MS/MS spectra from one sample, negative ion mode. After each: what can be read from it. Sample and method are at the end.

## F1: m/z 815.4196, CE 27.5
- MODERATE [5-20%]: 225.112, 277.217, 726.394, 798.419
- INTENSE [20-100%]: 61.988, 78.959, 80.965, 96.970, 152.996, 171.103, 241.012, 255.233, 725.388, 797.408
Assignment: Small ions: 171.103 C9H15O3-. No formula scored well. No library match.

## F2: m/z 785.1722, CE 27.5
- FAINT [0-5%]: 313.071 [C17H13O6-]
- MODERATE [5-20%]: 401.088 [C20H17O9-]
- INTENSE [20-100%]: 121.030 [C7H5O2-], 209.045 [C10H9O5-]
Assignment: Tentatively O=C(O)c1ccc(C(=O)OCCOC(=O)c2ccc(C(=O)OCCOC(=O)c3ccc(C(=O)OCCOC(=O)c4ccc(C(=O)OCCO)cc4)cc3)cc2)cc1 (C40H34O17, [M-H]-).
Chance of each structure for C40H34O17 [M-H]-: O=C(O)c1ccc(C(=O)OCCOC(=O)c2ccc(C(=O)OCCOC(=O)c3ccc(C(=O)OCCOC(=O)c4ccc(C(=O)OCCO)cc4)cc3)cc2)cc1 (0.67); not listed (0.33)

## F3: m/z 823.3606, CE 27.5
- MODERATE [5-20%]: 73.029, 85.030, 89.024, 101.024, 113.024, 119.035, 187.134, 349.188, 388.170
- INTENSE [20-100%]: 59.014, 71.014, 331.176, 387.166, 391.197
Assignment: Small ions: 119.035 C4H7O4-, 113.024 C5H5O3-, 101.024 C4H5O3-, 89.024 C3H5O3-, 85.030 C4H5O2-, 73.029 C3H5O2-, 71.014 C3H3O2-, 59.014 C2H3O2-. No formula scored well. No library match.

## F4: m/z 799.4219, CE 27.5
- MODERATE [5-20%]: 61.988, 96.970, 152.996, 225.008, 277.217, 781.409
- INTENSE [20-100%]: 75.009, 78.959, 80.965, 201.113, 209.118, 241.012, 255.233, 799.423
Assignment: Small ions: 75.009 C2H3O3-. No formula scored well. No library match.

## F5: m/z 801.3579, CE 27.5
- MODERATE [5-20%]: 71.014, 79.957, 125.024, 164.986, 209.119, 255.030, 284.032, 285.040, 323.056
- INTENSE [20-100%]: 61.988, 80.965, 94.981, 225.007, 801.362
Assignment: Small ions: 125.024 C6H5O3-, 71.014 C3H3O2-. No formula scored well. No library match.

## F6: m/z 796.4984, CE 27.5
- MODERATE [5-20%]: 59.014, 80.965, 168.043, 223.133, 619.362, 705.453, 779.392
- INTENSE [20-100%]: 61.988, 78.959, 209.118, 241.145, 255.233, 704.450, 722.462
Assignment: Small ions: 59.014 C2H3O2-. No formula scored well. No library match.

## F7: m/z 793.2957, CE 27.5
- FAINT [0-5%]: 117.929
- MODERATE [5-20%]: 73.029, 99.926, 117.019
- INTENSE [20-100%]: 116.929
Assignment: Small ions: 117.019 C4H5O4-, 73.029 C3H5O2-. No formula scored well. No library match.

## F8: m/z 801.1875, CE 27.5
- FAINT [0-5%]: 275.019
- MODERATE [5-20%]: 125.024 [C6H5O3-], 147.009, 239.035, 255.030, 256.037, 283.025, 300.999, 353.087, 448.096
- INTENSE [20-100%]: 191.056 [C7H11O6-], 284.032 [C15H8O6-•], 285.040 [C15H9O6-], 447.093 [C21H19O11-]
Assignment: Tentative composition C37H37O20-.

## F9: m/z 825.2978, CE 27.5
- INTENSE [20-100%]: 149.024 [C8H5O3-], 150.032 [C8H6O3-•], 165.056 [C9H9O3-], 166.027 [C8H6O4-•], 178.027 [C9H6O4-•], 181.051 [C9H9O4-], 193.014 [C9H5O5-], 195.066 [C10H11O4-], 208.038 [C10H8O5-•], 211.061 [C10H11O5-], 223.061 [C11H11O5-], 241.072 [C11H13O6-], 373.129 [C20H21O7-], 629.223 [C32H37O13-]
Assignment: C42H49O17-; most likely C42H50O17 as [M-H]-. No structure assigned.

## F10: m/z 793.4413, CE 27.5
- FAINT [0-5%]: 87.009 [C3H3O3-], 106.981 [C2H3O3S-], 255.233 [C16H31O2-]
- MODERATE [5-20%]: 71.014 [C3H3O2-], 78.986 [CH3O2S-], 79.957, 94.981 [CH3O3S-], 134.976 [C3H3O4S-], 148.991 [C4H5O4S-], 152.986 [C3H5O5S-], 164.986 [C4H5O5S-]
- INTENSE [20-100%]: 80.965 [HO3S-], 225.007 [C6H9O7S-], 793.439 [C39H69O14S- precursor]
Assignment: Tentatively the lipid SQDG 30:2;O2 (C39H70O14S, [M-H]-).

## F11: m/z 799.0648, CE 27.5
- INTENSE [20-100%]: 125.024 [C6H5O3-], 135.045 [C8H7O2-], 161.024 [C9H5O3-], 163.040 [C9H7O3-], 169.014 [C7H5O5-], 189.019, 191.035 [C10H7O4-], 235.024 [C11H7O6-], 261.004, 271.024, 299.020, 300.023, 711.168, 727.078 [C32H23O20-]
Assignment: Tentative composition C34H23O23-.

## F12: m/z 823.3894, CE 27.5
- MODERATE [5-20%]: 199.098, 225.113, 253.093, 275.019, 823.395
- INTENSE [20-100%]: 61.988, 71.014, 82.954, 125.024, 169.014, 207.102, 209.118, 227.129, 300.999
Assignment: Small ions: 125.024 C6H5O3-, 71.014 C3H3O2-. No formula scored well. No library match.

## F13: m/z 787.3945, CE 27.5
- MODERATE [5-20%]: 71.014 [C3H3O2-], 78.986 [CH3O2S-], 79.957, 134.976 [C3H3O4S-], 148.991 [C4H5O4S-], 152.986 [C3H5O5S-], 164.986 [C4H5O5S-]
- INTENSE [20-100%]: 61.988, 80.965 [HO3S-], 94.981 [CH3O3S-], 225.007 [C6H9O7S-], 787.394 [C39H63O14S- precursor]
Assignment: Tentative composition C39H63O14S-.

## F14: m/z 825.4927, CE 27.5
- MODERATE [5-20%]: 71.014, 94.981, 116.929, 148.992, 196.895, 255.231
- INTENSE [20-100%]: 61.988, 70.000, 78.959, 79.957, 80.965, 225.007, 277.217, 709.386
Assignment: Tentative composition C44H74O12P-. Much of the strong signal is not assigned to this ion.

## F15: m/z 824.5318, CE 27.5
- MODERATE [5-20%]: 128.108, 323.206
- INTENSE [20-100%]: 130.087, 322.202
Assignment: Small ions: 130.087 C6H12NO2-, 128.108 C7H14NO-. No formula scored well. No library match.

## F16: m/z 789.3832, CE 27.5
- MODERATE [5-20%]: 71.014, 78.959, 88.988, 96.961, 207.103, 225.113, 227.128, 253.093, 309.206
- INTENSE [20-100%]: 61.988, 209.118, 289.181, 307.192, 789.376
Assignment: Small ions: 71.014 C3H3O2-. No formula scored well. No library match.

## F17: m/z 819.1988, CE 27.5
- MODERATE [5-20%]: 137.025 [C7H5O3-], 167.035 [C8H7O4-], 175.040 [C10H7O3-], 199.040 [C12H7O3-], 217.051 [C12H9O4-], 339.071
- INTENSE [20-100%]: 125.024 [C6H5O3-], 149.024 [C8H5O3-], 166.027 [C8H6O4-•], 191.056 [C7H11O6-], 241.051 [C14H9O4-], 285.040 [C15H9O6-], 329.088 [C14H17O9-], 465.103 [C21H21O12-]
Assignment: Tentative composition C37H39O21-.

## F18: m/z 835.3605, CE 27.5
- FAINT [0-5%]: 101.024 [C4H5O3-]
- MODERATE [5-20%]: 71.014 [C3H3O2-], 373.186 [C18H29O8-]
- INTENSE [20-100%]: 59.014 [C2H3O2-]
Assignment: Tentative composition C38H59O20-.

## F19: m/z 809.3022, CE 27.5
- FAINT [0-5%]: 93.035 [C6H5O-], 166.027, 179.072 [C10H11O3-]
- MODERATE [5-20%]: 121.030 [C7H5O2-], 122.037 [C7H6O2-•], 151.040 [C8H7O3-], 180.043, 181.051 [C9H9O4-], 417.155 [C22H25O8-], 565.208 [C31H33O10-]
- INTENSE [20-100%]: 149.024 [C8H5O3-], 150.032 [C8H6O3-•], 165.056 [C9H9O3-], 195.066 [C10H11O4-]
Assignment: Tentatively COc1cc(C(O)C(CO)Oc2c(OC)cc(C3OCC4C(c5cc(OC)c(OC(CO)C(O)c6ccc(O)c(OC)c6)c(OC)c5)OCC34)cc2OC)ccc1O or a related isomer (C42H50O16, [M-H]-).
Chance of each structure for C42H50O16 [M-H]-: COc1cc(C(O)C(CO)Oc2c(OC)cc(C3OCC4C(c5cc(OC)c(OC(CO)C(O)c6ccc(O)c(OC)c6)c(OC)c5)OCC34)cc2OC)ccc1O (0.17); COc1cc(C(O)C(CO)Oc2ccc(C(O)C(CO)Oc3c(OC)cc(C4OCC5C(c6cc(OC)c(O)c(OC)c6)OCC45)cc3OC)cc2OC)ccc1O (0.08); COc1cc(C(O)C(CO)Oc2c(OC)cc(C3OCC4C(c5cc(OC)c(OC(CO)C(O)c6cccc(O)c6OC)c(OC)c5)OCC34)cc2OC)ccc1O (0.03); not listed (0.72)

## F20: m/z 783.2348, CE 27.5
- MODERATE [5-20%]: 109.030 [C6H5O2-], 151.040 [C8H7O3-], 166.027 [C8H6O4-•], 193.050 [C10H9O4-], 269.081, 337.093 [C16H17O8-]
- INTENSE [20-100%]: 163.040 [C9H7O3-], 181.051 [C9H9O4-], 191.056 [C7H11O6-], 211.061 [C10H11O5-], 300.999, 343.118, 373.129 [C20H21O7-], 450.994
Assignment: Tentative composition C35H43O20-.

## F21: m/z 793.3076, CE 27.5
- MODERATE [5-20%]: 61.988, 122.037 [C7H6O2-•], 373.128
- INTENSE [20-100%]: 136.017 [C7H4O3-•], 149.024 [C8H5O3-], 150.032 [C8H6O3-•], 151.040 [C8H7O3-], 165.056 [C9H9O3-], 166.027 [C8H6O4-•], 181.051 [C9H9O4-], 195.066 [C10H11O4-], 357.135 [C20H21O6-], 387.145 [C21H23O7-], 745.287 [C41H45O13-]
Assignment: Tentative composition C42H49O15-.

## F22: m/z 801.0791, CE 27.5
- MODERATE [5-20%]: 201.019, 231.030 [C12H7O5-], 247.025 [C12H7O6-], 249.040 [C12H9O6-], 257.009, 299.991, 613.047 [C27H17O17-], 633.075 [C27H21O18-], 757.089 [C33H25O21-], 783.069 [C34H23O22-]
- INTENSE [20-100%]: 229.014, 275.020 [C13H7O7-], 300.999, 801.078 [C34H25O23- precursor]
Assignment: Tentatively O=C(OC1OC2COC(=O)c3cc(Oc4c(C(=O)O)cc(O)c(O)c4O)c(O)c(O)c3-c3c(cc(O)c(O)c3O)C(=O)OC(C2O)C1O)c1cc(O)c(O)c(O)c1 or a related isomer (C34H26O23, [M-H]-). Likely class: Tannins.

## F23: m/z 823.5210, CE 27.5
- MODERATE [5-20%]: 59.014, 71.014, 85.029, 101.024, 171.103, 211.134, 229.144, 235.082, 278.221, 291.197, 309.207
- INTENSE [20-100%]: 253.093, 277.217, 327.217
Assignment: Small ions: 171.103 C9H15O3-, 101.024 C4H5O3-, 85.029 C4H5O2-, 71.014 C3H3O2-, 59.014 C2H3O2-. No formula scored well. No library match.

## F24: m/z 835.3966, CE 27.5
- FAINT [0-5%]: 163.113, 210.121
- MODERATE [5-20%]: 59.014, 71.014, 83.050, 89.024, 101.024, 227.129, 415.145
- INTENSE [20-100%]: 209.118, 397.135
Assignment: Small ions: 101.024 C4H5O3-, 89.024 C3H5O3-, 83.050 C5H7O-, 71.014 C3H3O2-, 59.014 C2H3O2-. No formula scored well. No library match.

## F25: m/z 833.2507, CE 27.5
- FAINT [0-5%]: 119.050 [C8H7O-], 123.009
- MODERATE [5-20%]: 85.029 [C4H5O2-], 166.063, 313.056 [C13H13O9-], 496.154
- INTENSE [20-100%]: 125.024 [C6H5O3-], 169.014 [C7H5O5-], 191.056 [C7H11O6-], 337.093 [C16H17O8-], 495.150 [C23H27O12-]
Assignment: Tentative composition C39H45O20-.

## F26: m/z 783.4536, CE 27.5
- FAINT [0-5%]: 125.024 [C6H5O3-]
- MODERATE [5-20%]: 73.029 [C3H5O2-], 83.014 [C4H3O2-], 89.024 [C3H5O3-], 113.024 [C5H5O3-], 116.928, 300.999, 621.399
- INTENSE [20-100%]: 59.014 [C2H3O2-], 61.988, 71.014 [C3H3O2-], 85.029 [C4H5O2-], 101.024 [C4H5O3-], 783.454 [C41H67O14- precursor]
Assignment: Composition C41H67O14-; not identified further.

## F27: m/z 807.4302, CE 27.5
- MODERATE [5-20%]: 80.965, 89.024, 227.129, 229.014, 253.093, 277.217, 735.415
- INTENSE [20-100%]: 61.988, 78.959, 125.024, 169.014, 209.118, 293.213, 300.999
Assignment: Small ions: 89.024 C3H5O3-. No formula scored well. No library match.

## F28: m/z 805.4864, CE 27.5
- MODERATE [5-20%]: 97.066 [C6H9O-], 99.926, 193.123 [C12H17O2-], 225.149 [C13H21O3-], 243.160 [C13H23O4-], 570.276, 707.378 [C34H60O13P-]
- INTENSE [20-100%]: 78.959 [O3P-], 152.996 [C3H6O5P-], 171.103 [C9H15O3-], 253.217 [C16H29O2-], 341.233 [C19H33O5-], 569.273 [C25H46O12P-], 805.490 [C41H74O13P- precursor]
Assignment: Probably PI 32:2, C41H75O13P, as [M-H]-.

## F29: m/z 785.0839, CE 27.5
- FAINT [0-5%]: 229.014, 275.020 [C13H7O7-], 615.062 [C27H19O17-]
- MODERATE [5-20%]: 302.002, 785.084 [C34H25O22- precursor]
- INTENSE [20-100%]: 300.999
Assignment: C34H25O22-; most likely C34H26O22 as [M-H]-. No structure assigned. Likely class: Tannins.
Chance of each structure for C34H26O22 [M-H]-: Tellimagrandin I, O=CC(OC(=O)c1cc(O)c(O)c(O)c1)C(OC(=O)c1cc(O)c(O)c(O)c1)C1OC(=O)c2cc(O)c(O)c(O)c2-c2c(cc(O)c(O)c2O)C(=O)OCC1O (0.09); O=C(OCC1OC(OC(=O)c2cc(O)c(O)c(O)c2)C(O)C2OC(=O)c3cc(O)c(O)c(O)c3-c3c(cc(O)c(O)c3O)C(=O)OC12)c1cc(O)c(O)c(O)c1 (0.06); not listed (0.85)

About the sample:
Source given for the study: Rosa multiflora
Mass spectrometer: Q Exactive
Project: Reference metabolome of Rosa multiflora, several tissues, redundant spectra removed
